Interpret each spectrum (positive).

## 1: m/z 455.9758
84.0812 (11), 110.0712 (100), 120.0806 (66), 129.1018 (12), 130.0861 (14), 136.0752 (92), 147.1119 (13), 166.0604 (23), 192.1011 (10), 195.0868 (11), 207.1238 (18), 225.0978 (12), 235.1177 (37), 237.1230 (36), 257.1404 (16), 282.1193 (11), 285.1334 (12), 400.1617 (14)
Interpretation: Small ions: 147.1119 C6H15N2O2+, 136.0752 C8H10NO+, 130.0861 C6H12NO2+, 84.0812 C5H10N+. Possible markers: 136.0752 (tyrosine immonium). No formula scored well. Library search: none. Observed at 3.6 min.

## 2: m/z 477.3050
86.0973 (11), 126.0213 (100), 133.1016 (11, C10H13+), 147.1154 (21, C11H15+), 155.0806 (10, C7H11N2O2+), 159.1160 (21, C12H15+), 161.1311 (17, C12H17+), 173.1317 (14, C13H17+), 199.1473 (18, C15H19+), 199.1801 (12, C11H23N2O+), 208.0621 (23, C13H8N2O+•), 213.1642 (12), 227.1425 (11, C16H19O+), 284.1216 (14), 319.2412 (23), 337.2515 (56), 355.2650 (19), 462.2670 (35)
Interpretation: Ion formula probably C25H41N4O5+. A better scan would help confirm this. Confidence 0.69. Observed at 3.8 min.

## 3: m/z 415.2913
72.0821 (15), 86.0971 (79, C5H12N+), 110.0688 (40), 120.0808 (100), 121.0829 (14), 129.1021 (14), 130.0627 (14), 132.0807 (19, C9H10N+), 132.0972 (14), 136.0755 (22, C8H10NO+), 143.1167 (40, C7H15N2O+), 147.1131 (14, C6H15N2O2+), 156.0780 (20), 157.0967 (14, C7H13N2O2+), 157.1341 (75), 159.0928 (42), 185.1280 (34, C9H17N2O2+), 185.1624 (14)
Interpretation: Ion formula probably C20H39N4O5+. Confidence 0.68. Observed at 3.7 min.

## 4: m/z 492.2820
86.0967 (17, C5H12N+), 110.0708 (100, C5H8N3+), 120.0804 (74), 136.0746 (70, C8H10NO+), 159.0912 (12, C10H11N2+), 166.0608 (12, C7H8N3O2+), 174.0910 (12, C11H12NO+), 195.0865 (14), 207.1165 (22, C16H15+), 217.0978 (15), 229.1545 (13, C11H21N2O3+), 235.1169 (31, C10H19O6+), 237.1235 (40, C12H17N2O3+), 238.1264 (11), 257.1382 (13), 262.1172 (21, C13H16N3O3+), 263.1387 (14, C14H19N2O3+), 400.1602 (13)
Interpretation: Likely formula C24H37N5O6 ([M+H]+, ion C24H38N5O6+). Likely class: Polypeptides. A better scan would help confirm this. Confidence 0.87. Observed at 3.6 min.
Structure candidates for C24H37N5O6 [M+H]+, most likely first: CCC(C)C(NC(=O)C(NC(=O)C(CC(N)=O)NC(=O)C(N)Cc1ccccc1)C(C)C)C(=O)O (in silico) (0.07); CC(C)CC(NC(=O)C(NC(=O)C(CC(N)=O)NC(=O)C(N)Cc1ccccc1)C(C)C)C(=O)O (in silico) (0.06); not listed (0.87)

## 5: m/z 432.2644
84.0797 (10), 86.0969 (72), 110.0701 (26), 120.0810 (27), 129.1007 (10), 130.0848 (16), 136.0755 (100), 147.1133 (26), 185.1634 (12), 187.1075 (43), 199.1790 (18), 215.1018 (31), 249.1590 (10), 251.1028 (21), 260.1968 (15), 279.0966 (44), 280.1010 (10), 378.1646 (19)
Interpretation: Small ions: 136.0755 C8H10NO+, 110.0701 C5H8N3+, 86.0969 C5H12N+, 84.0797 C5H10N+. Possible markers: 136.0755 (tyrosine immonium), 110.0701 (histidine immonium), 86.0969 (leucine or isoleucine immonium). No formula scored well. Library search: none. Observed at 3.7 min.

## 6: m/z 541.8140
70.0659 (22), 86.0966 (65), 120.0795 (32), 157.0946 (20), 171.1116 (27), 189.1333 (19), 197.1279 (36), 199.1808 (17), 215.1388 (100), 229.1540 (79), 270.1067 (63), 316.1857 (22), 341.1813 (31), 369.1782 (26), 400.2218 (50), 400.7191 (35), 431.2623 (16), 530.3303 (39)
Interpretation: Small ions: 86.0966 C5H12N+. Possible markers: 86.0966 (leucine or isoleucine immonium). No formula scored well. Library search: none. Observed at 3.8 min.

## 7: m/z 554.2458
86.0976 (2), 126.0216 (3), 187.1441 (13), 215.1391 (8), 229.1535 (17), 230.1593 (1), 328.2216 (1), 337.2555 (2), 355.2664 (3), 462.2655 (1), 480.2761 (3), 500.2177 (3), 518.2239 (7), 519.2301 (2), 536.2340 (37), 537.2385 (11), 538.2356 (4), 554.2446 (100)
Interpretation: Neutral losses: H2O to 536.2340, 2 H2O to 518.2239. No formula scored well. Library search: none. Observed at 3.9 min.

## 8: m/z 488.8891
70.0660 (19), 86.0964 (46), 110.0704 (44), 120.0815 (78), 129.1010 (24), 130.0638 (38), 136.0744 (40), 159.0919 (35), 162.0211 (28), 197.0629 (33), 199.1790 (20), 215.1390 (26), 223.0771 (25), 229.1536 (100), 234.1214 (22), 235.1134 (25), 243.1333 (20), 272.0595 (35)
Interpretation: Small ions: 110.0704 C5H8N3+, 86.0964 C5H12N+. Possible markers: 110.0704 (histidine immonium), 86.0964 (leucine or isoleucine immonium). No formula scored well. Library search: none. Observed at 3.7 min.

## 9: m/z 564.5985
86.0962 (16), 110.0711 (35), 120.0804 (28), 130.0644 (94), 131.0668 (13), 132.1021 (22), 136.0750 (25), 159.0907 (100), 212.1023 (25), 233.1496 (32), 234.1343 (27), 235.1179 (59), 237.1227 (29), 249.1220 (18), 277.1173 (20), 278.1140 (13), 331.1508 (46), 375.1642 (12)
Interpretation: Small ions: 159.0907 C10H11N2+, 132.1021 C6H14NO2+, 130.0644 C9H8N+, 86.0962 C5H12N+. Possible markers: 159.0907 (tryptophan immonium), 130.0644 (indole methylene), 86.0962 (leucine or isoleucine immonium). No formula scored well. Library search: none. Observed at 3.7 min.

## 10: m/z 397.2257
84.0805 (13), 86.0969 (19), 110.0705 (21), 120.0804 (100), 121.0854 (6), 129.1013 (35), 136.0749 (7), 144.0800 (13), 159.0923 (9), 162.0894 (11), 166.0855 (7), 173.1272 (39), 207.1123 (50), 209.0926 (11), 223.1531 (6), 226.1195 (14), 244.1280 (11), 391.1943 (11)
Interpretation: Small ions: 144.0800 C10H10N+, 110.0705 C5H8N3+, 86.0969 C5H12N+, 84.0805 C5H10N+. Possible markers: 110.0705 (histidine immonium), 86.0969 (leucine or isoleucine immonium). No formula scored well. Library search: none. Observed at 3.6 min.

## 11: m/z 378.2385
70.0660 (6), 72.0816 (9), 86.0965 (31, C5H12N+), 103.0539 (5, C8H7+), 110.0710 (9, C5H8N3+), 120.0803 (100), 121.0840 (10), 129.1024 (9), 159.0922 (6), 166.0857 (9, C9H12NO2+), 172.1151 (9), 185.1639 (28, C10H21N2O+ (C10H11NO3 lost)), 186.1680 (4), 213.1592 (4, C11H21N2O2+ (C9H11NO2 lost)), 217.1347 (6), 219.1490 (8, C13H19N2O+ (C7H13NO3 lost)), 229.1543 (10, C11H21N2O3+ (C9H11NO lost)), 279.1685 (9, C15H23N2O3+ (C5H9NO lost))
Interpretation: [M+H]+ of C20H31N3O4; a weak lead is Val-Ile-Phe, CCC(C)C(NC(=O)C(N)C(C)C)C(=O)NC(Cc1ccccc1)C(=O)O or something close to it. Likely class: Polypeptides. Confidence 0.52. Observed at 3.7 min.
Structure candidates for C20H31N3O4 [M+H]+, most likely first: Val-Leu-Phe, CC(C)CC(NC(=O)C(N)C(C)C)C(=O)NC(Cc1ccccc1)C(=O)O (0.19); Val-Ile-Phe, CCC(C)C(NC(=O)C(N)C(C)C)C(=O)NC(Cc1ccccc1)C(=O)O (0.08); not listed (0.73)

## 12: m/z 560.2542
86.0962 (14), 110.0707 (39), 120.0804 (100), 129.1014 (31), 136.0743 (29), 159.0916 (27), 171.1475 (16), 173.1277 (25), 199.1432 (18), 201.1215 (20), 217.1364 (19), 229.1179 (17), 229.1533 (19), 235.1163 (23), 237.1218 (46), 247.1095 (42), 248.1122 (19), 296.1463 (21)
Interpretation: Small ions: 159.0916 C10H11N2+, 110.0707 C5H8N3+, 86.0962 C5H12N+. Possible markers: 159.0916 (tryptophan immonium), 110.0707 (histidine immonium). No formula scored well. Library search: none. Observed at 3.7 min.

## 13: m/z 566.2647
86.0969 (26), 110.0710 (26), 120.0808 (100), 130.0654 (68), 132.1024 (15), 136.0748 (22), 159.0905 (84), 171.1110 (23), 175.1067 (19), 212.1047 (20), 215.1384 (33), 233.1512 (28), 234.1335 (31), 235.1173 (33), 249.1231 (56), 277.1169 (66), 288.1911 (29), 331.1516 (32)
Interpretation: Small ions: 159.0905 C10H11N2+, 130.0654 C9H8N+, 110.0710 C5H8N3+, 86.0969 C5H12N+. Possible markers: 159.0905 (tryptophan immonium), 130.0654 (indole methylene), 110.0710 (histidine immonium). No formula scored well. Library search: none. Observed at 3.8 min.

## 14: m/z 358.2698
86.0970 (100, C5H12N+), 87.1007 (10), 110.0711 (9, C5H8N3+), 120.0802 (17), 129.1016 (16), 130.0870 (4), 132.1018 (6, C6H14NO2+), 159.0906 (6, C10H11N2+ (C8H25NO4 lost)), 199.1793 (62, C11H23N2O+ (C7H13NO3 lost)), 201.1044 (8), 227.1731 (9), 245.1838 (11), 252.0785 (4)
Interpretation: [M+H]+ of C18H35N3O4; a weak lead is Leu-Leu-Ile, CCC(C)C(NC(=O)C(CC(C)C)NC(=O)C(N)CC(C)C)C(=O)O or something close to it. A better scan would help confirm this. Confidence 0.50. Observed at 3.7 min.
Structure candidates for C18H35N3O4 [M+H]+, most likely first: Leu-leu-leu, CC(C)CC(N)C(=O)NC(CC(C)C)C(=O)NC(CC(C)C)C(=O)O (0.12); Leu-Leu-Ile, CCC(C)C(NC(=O)C(CC(C)C)NC(=O)C(N)CC(C)C)C(=O)O (0.03); Ile-Ile-Ile, CCC(C)C(N)C(=O)NC(C(=O)NC(C(=O)O)C(C)CC)C(C)CC (0.03); not listed (0.82)

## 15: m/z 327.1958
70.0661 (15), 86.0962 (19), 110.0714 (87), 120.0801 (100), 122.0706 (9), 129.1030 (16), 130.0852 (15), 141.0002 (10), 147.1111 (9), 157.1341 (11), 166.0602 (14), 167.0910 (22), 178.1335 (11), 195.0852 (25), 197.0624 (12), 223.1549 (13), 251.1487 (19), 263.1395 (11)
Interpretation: Small ions: 122.0706 C6H8N3+, 86.0962 C5H12N+. Possible markers: 86.0962 (leucine or isoleucine immonium). No formula scored well. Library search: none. Observed at 3.7 min.

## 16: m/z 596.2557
126.0214 (15, C2H8NO3S+), 159.1164 (4), 199.1474 (5, C15H19+), 208.0631 (12, C7H14NO4S+), 209.1320 (6, C16H17+), 213.1627 (6, C16H21+), 227.1423 (14, C16H19O+), 227.1788 (5, C17H23+), 241.1940 (4, C18H25+), 319.2416 (16, C24H31+), 320.2444 (4), 337.2519 (49, C24H33O+), 338.2556 (13), 352.1572 (3), 462.2669 (100), 463.2706 (30), 464.2674 (8, C22H42NO7S+ (C4H4O3S lost)), 480.2767 (8, C22H42NO10+ (C4H4S2 lost))
Interpretation: [M+H]+ of C26H45NO10S2; a weak lead is 3-Sulfocholyltaurine, CC(CCC(=O)NCCS(=O)(=O)O)C1CCC2C3C(O)CC4CC(OS(=O)(=O)O)CCC4(C)C3CC(O)C12C or something close to it. Likely class: Steroids and steroid derivatives. Confidence 0.53. Observed at 3.8 min.
Structure candidates for C26H45NO10S2 [M+H]+, most likely first: 3-Sulfocholyltaurine, CC(CCC(=O)NCCS(=O)(=O)O)C1CCC2C3C(O)CC4CC(OS(=O)(=O)O)CCC4(C)C3CC(O)C12C (0.40); CC(CCC(=O)NCCS(=O)(=O)O)C1CCC2C3C(OS(=O)(=O)O)CC4CC(O)CCC4(C)C3CC(O)C12C (0.13); CC(CCC(=O)NCCS(=O)(=O)O)C1CCC2C3C(OS(=O)(=O)O)C(O)C4CC(O)CCC4(C)C3CCC12C (0.06); not listed (0.41)

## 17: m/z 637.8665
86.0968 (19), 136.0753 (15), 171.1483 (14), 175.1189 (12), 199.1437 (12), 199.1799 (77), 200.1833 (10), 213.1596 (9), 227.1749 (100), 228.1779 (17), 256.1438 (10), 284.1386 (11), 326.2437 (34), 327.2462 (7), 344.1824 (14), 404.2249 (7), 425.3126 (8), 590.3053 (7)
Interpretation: Small ions: 136.0753 C8H10NO+, 86.0968 C5H12N+. Possible markers: 86.0968 (leucine or isoleucine immonium). No formula scored well. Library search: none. Observed at 4.0 min.

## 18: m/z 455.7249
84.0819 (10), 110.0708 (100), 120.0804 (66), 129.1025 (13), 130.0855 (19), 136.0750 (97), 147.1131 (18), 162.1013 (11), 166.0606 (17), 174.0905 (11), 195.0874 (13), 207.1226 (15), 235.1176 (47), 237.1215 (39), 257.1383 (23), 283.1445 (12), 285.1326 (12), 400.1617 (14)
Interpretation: Small ions: 162.1013 C9H12N3+, 110.0708 C5H8N3+. Possible markers: 110.0708 (histidine immonium). No formula scored well. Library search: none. Observed at 3.7 min.

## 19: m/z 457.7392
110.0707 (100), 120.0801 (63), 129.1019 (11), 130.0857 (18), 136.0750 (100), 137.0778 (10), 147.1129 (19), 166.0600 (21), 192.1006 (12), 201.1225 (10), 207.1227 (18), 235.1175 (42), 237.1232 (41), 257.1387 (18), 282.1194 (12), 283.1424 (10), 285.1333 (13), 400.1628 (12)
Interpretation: Small ions: 130.0857 C6H12NO2+, 110.0707 C5H8N3+. Possible markers: 110.0707 (histidine immonium). No formula scored well. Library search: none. Observed at 3.6 min.

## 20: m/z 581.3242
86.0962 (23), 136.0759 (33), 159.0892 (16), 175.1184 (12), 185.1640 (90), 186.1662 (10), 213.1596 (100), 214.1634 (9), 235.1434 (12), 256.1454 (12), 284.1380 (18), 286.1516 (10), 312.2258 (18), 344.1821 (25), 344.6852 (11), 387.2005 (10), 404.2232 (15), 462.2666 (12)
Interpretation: Small ions: 136.0759 C8H10NO+, 86.0962 C5H12N+. Possible markers: 136.0759 (tyrosine immonium), 86.0962 (leucine or isoleucine immonium). No formula scored well. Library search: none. Observed at 3.8 min.

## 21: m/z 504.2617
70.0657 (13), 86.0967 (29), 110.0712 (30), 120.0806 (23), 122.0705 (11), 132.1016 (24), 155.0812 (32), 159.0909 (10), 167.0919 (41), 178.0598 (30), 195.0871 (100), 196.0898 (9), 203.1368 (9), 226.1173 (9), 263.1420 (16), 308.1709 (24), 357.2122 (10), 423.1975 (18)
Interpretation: Small ions: 159.0909 C10H11N2+, 155.0812 C7H11N2O2+, 132.1016 C6H14NO2+, 122.0705 C6H8N3+, 86.0967 C5H12N+. Possible markers: 86.0967 (leucine or isoleucine immonium). No formula scored well. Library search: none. Observed at 3.7 min.

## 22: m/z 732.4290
120.0816 (31), 143.1173 (13, C7H15N2O+), 167.0817 (14, C8H11N2O2+), 171.1109 (25), 185.0925 (37), 201.1223 (11, C9H17N2O3+), 231.1683 (15), 280.1667 (26), 298.1741 (13, C14H24N3O4+), 314.1480 (10, C17H20N3O3+), 318.1873 (10, C11H24N7O4+), 332.1642 (12), 415.2548 (100, C19H35N4O6+), 416.2590 (21), 562.3255 (28, C33H44N3O5+ (C3H14N4O4 lost)), 563.3267 (12), 598.3328 (9), 732.4286 (14, C36H58N7O9+ precursor)
Interpretation: Likely formula C36H57N7O9 ([M+H]+, ion C36H58N7O9+). Confidence 0.89. Observed at 4.1 min.

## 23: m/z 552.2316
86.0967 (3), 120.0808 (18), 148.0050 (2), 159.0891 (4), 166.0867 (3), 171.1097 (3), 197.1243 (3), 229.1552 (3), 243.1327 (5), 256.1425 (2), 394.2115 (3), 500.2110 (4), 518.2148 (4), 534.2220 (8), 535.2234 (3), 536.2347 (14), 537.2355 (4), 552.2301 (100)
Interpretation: Small ions: 86.0967 C5H12N+. Possible markers: 86.0967 (leucine or isoleucine immonium). No formula scored well. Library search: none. Observed at 4.1 min.

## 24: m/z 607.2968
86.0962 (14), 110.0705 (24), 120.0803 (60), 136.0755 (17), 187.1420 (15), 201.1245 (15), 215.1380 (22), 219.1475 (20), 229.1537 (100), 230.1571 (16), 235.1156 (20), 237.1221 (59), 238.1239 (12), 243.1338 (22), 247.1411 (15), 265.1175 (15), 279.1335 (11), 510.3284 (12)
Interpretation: Small ions: 136.0755 C8H10NO+, 110.0705 C5H8N3+, 86.0962 C5H12N+. Possible markers: 136.0755 (tyrosine immonium), 110.0705 (histidine immonium). No formula scored well. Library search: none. Observed at 3.7 min.

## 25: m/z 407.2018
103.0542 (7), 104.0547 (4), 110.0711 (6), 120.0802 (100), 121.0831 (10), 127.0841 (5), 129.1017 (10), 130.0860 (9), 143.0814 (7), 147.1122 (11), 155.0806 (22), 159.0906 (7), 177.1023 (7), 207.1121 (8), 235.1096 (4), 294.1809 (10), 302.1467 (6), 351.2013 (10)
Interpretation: Small ions: 159.0906 C10H11N2+, 147.1122 C6H15N2O2+, 143.0814 C6H11N2O2+, 130.0860 C6H12NO2+, 103.0542 C8H7+. No formula scored well. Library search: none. Observed at 3.7 min.

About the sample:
Organism or sample type: Mus musculus
Acquired on: impact
Preparation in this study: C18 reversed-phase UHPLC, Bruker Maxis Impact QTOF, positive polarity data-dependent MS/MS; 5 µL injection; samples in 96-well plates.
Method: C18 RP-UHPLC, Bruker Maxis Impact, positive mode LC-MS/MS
Tags: GNPS, Metabolomics, mus musculus
